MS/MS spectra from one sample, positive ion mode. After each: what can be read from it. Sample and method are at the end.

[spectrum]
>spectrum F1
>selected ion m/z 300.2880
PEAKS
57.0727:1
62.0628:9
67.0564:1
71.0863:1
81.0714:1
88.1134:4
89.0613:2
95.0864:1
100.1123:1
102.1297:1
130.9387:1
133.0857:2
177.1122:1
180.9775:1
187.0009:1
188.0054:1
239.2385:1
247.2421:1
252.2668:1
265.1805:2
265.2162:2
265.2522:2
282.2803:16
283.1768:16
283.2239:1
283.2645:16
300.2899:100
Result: Tentatively Palmitoylethanolamide, CCCCCCCCCCCCCCCC(=O)NCCO or a related isomer (C18H37NO2, [M+H]+). Retention time: 2.3 min.

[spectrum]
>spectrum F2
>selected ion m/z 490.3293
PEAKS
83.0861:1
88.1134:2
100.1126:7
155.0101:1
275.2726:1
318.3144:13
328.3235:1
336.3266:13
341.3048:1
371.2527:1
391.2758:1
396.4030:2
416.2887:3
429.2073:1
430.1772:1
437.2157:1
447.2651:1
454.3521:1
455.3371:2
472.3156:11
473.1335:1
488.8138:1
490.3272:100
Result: Candidate ion formulas, none certain: C25H49NO6P+ (60% of fragment height). Top candidate: [M+H]+ of C25H48NO6P. Assuming C25H49NO6P+: assigned ions: 472.3156 C25H47NO5P+, 341.3048 C21H41O3+, 336.3266 C22H42NO+, 318.3144 C22H40N+, 275.2726 C20H35+, 155.0101 C3H8O5P+, 100.1126 C6H14N+, 83.0861 C6H11+. Retention time: 2.3 min.

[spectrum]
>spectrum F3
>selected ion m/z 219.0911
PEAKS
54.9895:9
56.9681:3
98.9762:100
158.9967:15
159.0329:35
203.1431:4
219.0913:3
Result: Reads as metal adduct ion. Retention time: 2.4 min.

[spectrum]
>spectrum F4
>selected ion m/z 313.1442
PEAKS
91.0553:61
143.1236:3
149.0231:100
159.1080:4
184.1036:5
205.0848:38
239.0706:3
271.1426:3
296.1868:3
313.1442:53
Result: Likely Benzyl butyl phthalate, CCCCOC(=O)c1ccccc1C(=O)OCc1ccccc1 or a close isomer (C19H20O4, [M+H]+). Likely class: Benzene and substituted derivatives. Retention time: 2.4 min.
Annotated peaks: 313.1442: C19H21O4+ precursor; 205.0848: C12H13O3+; 149.0231: C8H5O3+; 91.0553: C7H7+
Candidates for C19H20O4 [M+H]+, with the chance of each: Benzyl butyl phthalate, CCCCOC(=O)c1ccccc1C(=O)OCc1ccccc1, p=0.44; not listed, p=0.56

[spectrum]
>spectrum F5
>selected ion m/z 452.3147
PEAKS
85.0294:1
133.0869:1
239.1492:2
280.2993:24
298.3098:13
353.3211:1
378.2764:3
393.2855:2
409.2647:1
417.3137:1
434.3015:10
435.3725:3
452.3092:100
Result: Candidate ion formulas, none certain: C22H47NO6P+ (72% of fragment height). Top candidate: [M+H]+ of C22H46NO6P. Assuming C22H47NO6P+: main product ions: 434.3015 C22H45NO5P+, 378.2764 C19H41NO4P+, 298.3098 C19H40NO+, 280.2993 C19H38N+, 85.0294 C4H5O2+. Retention time: 2.4 min.

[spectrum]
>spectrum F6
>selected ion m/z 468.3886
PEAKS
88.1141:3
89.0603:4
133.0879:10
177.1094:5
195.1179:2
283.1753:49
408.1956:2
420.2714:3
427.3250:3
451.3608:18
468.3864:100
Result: Tentatively Hexaethylene glycol monododecyl ether, CCCCCCCCCCCCOCCOCCOCCOCCOCCOCCO or a related isomer (C24H50O7, [M+NH4]+). Likely class: Organooxygen compounds. Retention time: 2.4 min.
Annotated peaks: 468.3864: C24H54NO7+ precursor; 451.3608: C24H51O7+; 283.1753: C12H27O7+
Candidates for C24H50O7 [M+NH4]+, with the chance of each: Hexaethylene glycol monododecyl ether, CCCCCCCCCCCCOCCOCCOCCOCCOCCOCCO, p=0.27; CCCCCCCCCCC(C)OCCOCCOCCOCCOCCOCCO (in silico), p=0.04; CCCCCCCC(CCCC)OCCOCCOCCOCCOCCOCCO, p=0.03; not listed, p=0.66

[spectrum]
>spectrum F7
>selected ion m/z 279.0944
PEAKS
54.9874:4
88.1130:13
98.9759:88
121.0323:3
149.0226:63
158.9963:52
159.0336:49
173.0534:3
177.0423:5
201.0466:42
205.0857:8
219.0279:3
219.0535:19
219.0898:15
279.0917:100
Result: Ion formula C18H16OP+; adduct and structure open. Some main peaks are unassigned, so the spectrum may be mixed. Retention time: 2.5 min.

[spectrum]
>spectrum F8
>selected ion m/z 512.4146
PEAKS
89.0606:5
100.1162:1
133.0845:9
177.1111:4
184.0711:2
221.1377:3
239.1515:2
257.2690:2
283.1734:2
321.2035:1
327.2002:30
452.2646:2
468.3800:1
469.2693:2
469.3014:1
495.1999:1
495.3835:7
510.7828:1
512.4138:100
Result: Best ion formula, uncertain: C26H58NO8+. A better scan would help confirm this. Retention time: 2.5 min.
Annotated peaks: 512.4138: C26H58NO8+ precursor; 327.2002: C14H31O8+; 283.1734: C12H27O7+; 221.1377: C10H21O5+; 177.1111: C8H17O4+; 89.0606: C4H9O2+
Candidates for C26H54O8 [M+NH4]+, with the chance of each: Dodecylheptaglycol, CCCCCCCCCCCCOCCOCCOCCOCCOCCOCCOCCO, p=0.24; CCCCCCOCCOCCOCCOCCOCCOCCOCCOCCCCCC, p=0.03; not listed, p=0.73

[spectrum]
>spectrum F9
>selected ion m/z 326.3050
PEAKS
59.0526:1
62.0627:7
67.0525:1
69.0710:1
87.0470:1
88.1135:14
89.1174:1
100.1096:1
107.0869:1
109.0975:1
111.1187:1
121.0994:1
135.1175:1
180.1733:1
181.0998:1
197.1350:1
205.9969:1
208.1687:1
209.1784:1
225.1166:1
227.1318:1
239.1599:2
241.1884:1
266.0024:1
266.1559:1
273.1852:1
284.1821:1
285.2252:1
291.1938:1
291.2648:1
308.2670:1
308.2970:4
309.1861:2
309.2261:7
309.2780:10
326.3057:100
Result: Best ion formula, uncertain: C20H40NO2+. A better scan would help confirm this. Retention time: 2.5 min.

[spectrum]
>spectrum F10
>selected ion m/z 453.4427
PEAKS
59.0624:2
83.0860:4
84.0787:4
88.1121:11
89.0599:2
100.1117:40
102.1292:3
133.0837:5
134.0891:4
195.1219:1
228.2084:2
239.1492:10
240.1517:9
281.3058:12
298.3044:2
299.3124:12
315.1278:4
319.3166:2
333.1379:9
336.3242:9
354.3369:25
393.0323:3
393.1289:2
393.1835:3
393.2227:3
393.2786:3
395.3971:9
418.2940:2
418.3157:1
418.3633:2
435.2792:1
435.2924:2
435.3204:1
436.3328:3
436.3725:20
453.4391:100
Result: Low-mass fragments fit 100.1117 C6H14N+, 88.1121 C5H14N+, 83.0860 C6H11+. Retention time: 2.5 min.

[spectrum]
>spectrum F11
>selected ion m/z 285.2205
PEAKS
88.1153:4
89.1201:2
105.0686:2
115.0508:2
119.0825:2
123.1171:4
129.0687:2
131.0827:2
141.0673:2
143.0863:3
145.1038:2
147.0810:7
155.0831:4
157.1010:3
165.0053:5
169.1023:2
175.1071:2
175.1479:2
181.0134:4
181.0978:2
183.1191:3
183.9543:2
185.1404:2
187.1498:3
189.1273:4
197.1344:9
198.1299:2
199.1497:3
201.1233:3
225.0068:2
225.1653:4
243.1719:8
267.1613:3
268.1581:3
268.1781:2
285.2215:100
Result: Best ion formula, uncertain: C20H29O+. This ion alone may not settle the call. Retention time: 2.6 min.

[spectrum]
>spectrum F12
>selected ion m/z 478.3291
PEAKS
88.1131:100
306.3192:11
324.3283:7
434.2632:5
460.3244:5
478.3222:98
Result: Low-mass fragments fit 88.1131 C5H14N+. Candidate ion formulas, none certain: C31H44NO3+ (36% of fragment height). Retention time: 2.6 min.

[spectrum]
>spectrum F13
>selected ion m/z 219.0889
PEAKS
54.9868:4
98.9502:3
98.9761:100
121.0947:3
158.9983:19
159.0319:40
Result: Reads as metal adduct ion. Retention time: 2.6 min.

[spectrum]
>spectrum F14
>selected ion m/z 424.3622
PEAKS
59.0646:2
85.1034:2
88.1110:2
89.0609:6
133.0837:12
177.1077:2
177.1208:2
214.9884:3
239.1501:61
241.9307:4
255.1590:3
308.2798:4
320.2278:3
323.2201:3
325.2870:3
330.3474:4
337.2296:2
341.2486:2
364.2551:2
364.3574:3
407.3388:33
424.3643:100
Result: Best ion formula, uncertain: C22H50NO6+. Retention time: 2.6 min.
Annotated peaks: 424.3643: C22H50NO6+ precursor; 407.3388: C22H47O6+; 239.1501: C10H23O6+
Candidates for C22H46O6 [M+NH4]+, with the chance of each: Laureth-5, CCCCCCCCCCCCOCCOCCOCCOCCOCCO, p=0.21; not listed, p=0.79

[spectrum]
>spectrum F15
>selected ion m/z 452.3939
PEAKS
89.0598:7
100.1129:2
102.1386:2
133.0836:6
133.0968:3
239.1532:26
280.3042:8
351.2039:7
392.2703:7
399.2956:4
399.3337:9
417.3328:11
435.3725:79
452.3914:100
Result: Ion formula C24H54NO6+; adduct and structure open. A better scan would help confirm this. Retention time: 2.7 min.

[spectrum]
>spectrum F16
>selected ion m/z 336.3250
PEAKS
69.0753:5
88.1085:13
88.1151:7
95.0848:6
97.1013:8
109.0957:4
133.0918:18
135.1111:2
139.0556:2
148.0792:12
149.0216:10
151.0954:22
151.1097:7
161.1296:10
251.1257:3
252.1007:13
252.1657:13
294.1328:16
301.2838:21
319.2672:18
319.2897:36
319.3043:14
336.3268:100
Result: Best ion formula, uncertain: C22H42NO+. Retention time: 2.7 min.

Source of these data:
Source: Mus musculus
This injection: genotype: db/db; enos background: +/+; material: sciatic nerve; health: diabetic
Data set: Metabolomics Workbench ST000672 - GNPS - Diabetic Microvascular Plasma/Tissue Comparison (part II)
